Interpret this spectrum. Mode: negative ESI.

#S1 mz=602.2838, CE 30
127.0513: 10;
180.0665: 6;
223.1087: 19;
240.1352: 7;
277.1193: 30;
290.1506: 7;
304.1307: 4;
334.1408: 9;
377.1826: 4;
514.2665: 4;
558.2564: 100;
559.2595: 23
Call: By mass alone: 127.0513 C5H7N2O2-. Tentative formulas, best first: C29H40N5O9- (91% of fragment height).

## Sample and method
Species named by the depositors: Homo sapiens
Study: Recurrent unidentified spectra of human plasma (consensus spectra)
